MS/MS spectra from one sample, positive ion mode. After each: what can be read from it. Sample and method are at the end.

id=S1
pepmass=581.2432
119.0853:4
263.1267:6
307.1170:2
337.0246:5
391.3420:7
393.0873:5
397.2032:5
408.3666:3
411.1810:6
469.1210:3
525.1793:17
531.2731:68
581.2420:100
Losses from the precursor: C4H8 to 525.1793. Low-mass fragments fit 119.0853 C9H11+. It comes off at 159 s.

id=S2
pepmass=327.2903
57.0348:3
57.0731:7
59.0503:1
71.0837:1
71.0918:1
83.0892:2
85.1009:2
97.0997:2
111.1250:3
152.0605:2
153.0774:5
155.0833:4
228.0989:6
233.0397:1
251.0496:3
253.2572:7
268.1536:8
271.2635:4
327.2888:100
Tentative composition C20H39O3+. This scan alone may not settle the call. It comes off at 189 s.

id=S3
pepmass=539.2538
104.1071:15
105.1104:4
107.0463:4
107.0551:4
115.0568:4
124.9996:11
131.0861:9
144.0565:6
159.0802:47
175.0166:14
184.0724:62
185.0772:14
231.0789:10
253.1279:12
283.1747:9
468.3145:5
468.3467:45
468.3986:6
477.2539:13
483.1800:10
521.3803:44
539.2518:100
Low-mass fragments fit 131.0861 C10H11+, 104.1071 C5H14NO+. It comes off at 179 s.

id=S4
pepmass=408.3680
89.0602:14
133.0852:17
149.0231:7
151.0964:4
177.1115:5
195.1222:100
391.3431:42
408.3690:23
Main product ions: 391.3431 C22H47O5+, 195.1222 C8H19O5+. Tentatively 2-[2-[2-(2-tetradecoxyethoxy)ethoxy]ethoxy]ethanol, CCCCCCCCCCCCCCOCCOCCOCCOCCO or a related isomer (C22H46O5, [M+NH4]+). Likely class: Organooxygen compounds. It comes off at 159 s.
Possible structures for C22H46O5 [M+NH4]+ (probability): 2-[2-[2-(2-tetradecoxyethoxy)ethoxy]ethoxy]ethanol, CCCCCCCCCCCCCCOCCOCCOCCOCCO (0.51) | something else (0.49)

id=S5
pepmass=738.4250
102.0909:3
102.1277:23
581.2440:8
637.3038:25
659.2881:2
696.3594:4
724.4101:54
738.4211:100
Low-mass fragments fit 102.1277 C6H16N+. Candidate ion formulas, none certain: C35H64NO15+ (score 0.25, explains 79%). It comes off at 160 s.

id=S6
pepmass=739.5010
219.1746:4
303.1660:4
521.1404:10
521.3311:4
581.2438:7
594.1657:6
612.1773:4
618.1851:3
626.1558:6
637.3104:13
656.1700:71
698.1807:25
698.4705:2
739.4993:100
Tentative composition C41H71O11+. This scan alone may not settle the call. Some main peaks are unassigned, so the spectrum may be mixed. It comes off at 186 s.

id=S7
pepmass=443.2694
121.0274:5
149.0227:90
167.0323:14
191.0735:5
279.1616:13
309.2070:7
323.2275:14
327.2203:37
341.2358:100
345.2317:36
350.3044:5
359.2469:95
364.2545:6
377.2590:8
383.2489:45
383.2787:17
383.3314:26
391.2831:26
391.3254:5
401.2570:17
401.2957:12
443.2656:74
Losses from the precursor: C2H2O to 401.2570, C2H4O2 to 383.2489. It comes off at 192 s.

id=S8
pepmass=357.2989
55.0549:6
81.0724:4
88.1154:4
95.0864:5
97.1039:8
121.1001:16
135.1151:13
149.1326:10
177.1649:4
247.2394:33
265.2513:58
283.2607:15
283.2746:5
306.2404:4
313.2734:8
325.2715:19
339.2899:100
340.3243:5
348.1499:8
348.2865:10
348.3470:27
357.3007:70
Losses from the precursor: CH4O to 325.2715. [M+H]+ of MG 18:1, C21H40O4. This scan alone may not settle the call. It comes off at 172 s.

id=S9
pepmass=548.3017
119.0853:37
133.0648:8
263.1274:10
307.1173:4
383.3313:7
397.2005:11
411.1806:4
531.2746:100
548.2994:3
Losses from the precursor: NH3 to 531.2746. Likely formula C33H38O6 ([M+NH4]+, ion C33H42NO6+). It comes off at 183 s.

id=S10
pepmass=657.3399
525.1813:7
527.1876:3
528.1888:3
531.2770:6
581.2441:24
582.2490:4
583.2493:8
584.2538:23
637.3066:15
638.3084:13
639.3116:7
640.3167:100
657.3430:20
Candidate ion formulas, none certain: C41H45N4O4+ (score 0.13, explains 58%). It comes off at 159 s.

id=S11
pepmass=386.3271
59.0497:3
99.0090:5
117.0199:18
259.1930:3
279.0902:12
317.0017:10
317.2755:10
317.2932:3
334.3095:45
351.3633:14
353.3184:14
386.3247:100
Tentative composition C22H44NO4+. It comes off at 210 s.

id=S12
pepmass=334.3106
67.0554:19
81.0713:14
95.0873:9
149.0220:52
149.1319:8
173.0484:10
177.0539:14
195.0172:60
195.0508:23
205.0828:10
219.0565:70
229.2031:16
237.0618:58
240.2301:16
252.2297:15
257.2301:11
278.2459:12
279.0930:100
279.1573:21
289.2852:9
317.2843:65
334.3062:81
Losses from the precursor: NH3 to 317.2843. Low-mass fragments fit 149.1319 C11H17+. It comes off at 210 s.

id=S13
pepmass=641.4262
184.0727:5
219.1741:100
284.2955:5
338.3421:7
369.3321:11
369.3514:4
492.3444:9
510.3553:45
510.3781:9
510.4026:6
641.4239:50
Tentative composition C32H63N2NaO7P+. Another ion of the same compound would help confirm this. It comes off at 208 s.

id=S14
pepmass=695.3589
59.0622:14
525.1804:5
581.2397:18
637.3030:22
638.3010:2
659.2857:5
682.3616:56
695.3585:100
Tentative composition C35H57N2O8P2+. Another ion of the same compound would help confirm this. It comes off at 160 s.

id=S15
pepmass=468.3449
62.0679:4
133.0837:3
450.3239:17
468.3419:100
Composition C23H51NO6P+; not identified further. This scan alone may not settle the call. It comes off at 179 s.

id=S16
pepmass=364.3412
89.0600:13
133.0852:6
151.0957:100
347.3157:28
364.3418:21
Losses from the precursor: NH3 to 347.3157. Fragment formulas: 347.3157 C20H43O4+, 151.0957 C6H15O4+. [M+NH4]+ of C20H42O4; probably 2-[2-(2-tetradecoxyethoxy)ethoxy]ethanol, CCCCCCCCCCCCCCOCCOCCOCCO or a near isomer. Likely class: Organooxygen compounds. It comes off at 168 s.
Possible structures for C20H42O4 [M+NH4]+ (probability): 2-[2-(2-tetradecoxyethoxy)ethoxy]ethanol, CCCCCCCCCCCCCCOCCOCCOCCO (0.72) | something else (0.28)

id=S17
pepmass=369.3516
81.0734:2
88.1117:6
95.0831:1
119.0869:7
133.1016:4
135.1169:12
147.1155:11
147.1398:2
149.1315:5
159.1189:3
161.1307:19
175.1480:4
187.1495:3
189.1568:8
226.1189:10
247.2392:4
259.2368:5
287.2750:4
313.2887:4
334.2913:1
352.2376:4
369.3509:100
Losses from the precursor: C4H8 to 313.2887. Tentative composition C27H45+. This scan alone may not settle the call. It comes off at 176 s.

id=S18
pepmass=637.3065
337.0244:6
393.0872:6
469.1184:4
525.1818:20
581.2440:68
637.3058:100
Losses from the precursor: C4H8 to 581.2440. Tentative composition C33H51O8P2+. Another ion of the same compound would help confirm this. It comes off at 157 s.

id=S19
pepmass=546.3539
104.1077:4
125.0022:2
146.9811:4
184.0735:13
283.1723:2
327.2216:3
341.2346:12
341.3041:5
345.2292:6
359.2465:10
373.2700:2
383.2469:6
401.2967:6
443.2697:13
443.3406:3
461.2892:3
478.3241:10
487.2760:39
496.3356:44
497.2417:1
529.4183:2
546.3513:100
Tentative composition C26H54NNaO7P+. Likely class: Glycerophospholipids. It comes off at 192 s.

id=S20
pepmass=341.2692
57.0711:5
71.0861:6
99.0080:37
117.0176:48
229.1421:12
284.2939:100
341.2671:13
Likely formula C20H36O4 ([M+H]+, ion C20H37O4+). It comes off at 208 s.

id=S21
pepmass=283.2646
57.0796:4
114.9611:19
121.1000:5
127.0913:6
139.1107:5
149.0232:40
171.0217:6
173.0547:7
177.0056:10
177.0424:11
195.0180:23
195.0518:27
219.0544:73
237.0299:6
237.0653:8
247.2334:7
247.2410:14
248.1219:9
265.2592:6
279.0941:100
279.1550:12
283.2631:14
Composition C18H35O2+; not identified further. This scan alone may not settle the call. Some main peaks are unassigned, so the spectrum may be mixed. It comes off at 187 s.

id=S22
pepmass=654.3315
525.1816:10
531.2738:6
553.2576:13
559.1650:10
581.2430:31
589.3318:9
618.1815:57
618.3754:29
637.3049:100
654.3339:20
Losses from the precursor: NH3 to 637.3049. Tentatively CC(C)(C)c1ccc(OP2(=O)OCC3(CO2)COP(=O)(Oc2ccc(C(C)(C)C)cc2C(C)(C)C)OC3)c(C(C)(C)C)c1 (C33H50O8P2, [M+NH4]+). This scan alone may not settle the call. It comes off at 185 s.
Possible structures for C33H50O8P2 [M+NH4]+ (probability): CC(C)(C)c1ccc(OP2(=O)OCC3(CO2)COP(=O)(Oc2ccc(C(C)(C)C)cc2C(C)(C)C)OC3)c(C(C)(C)C)c1 (0.58) | something else (0.42)

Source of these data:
Sample origin: Mus musculus
This injection: treatment: maternal Mediterranean high-fat diet, no BPA; time: 10 months; material: plasma
Dataset: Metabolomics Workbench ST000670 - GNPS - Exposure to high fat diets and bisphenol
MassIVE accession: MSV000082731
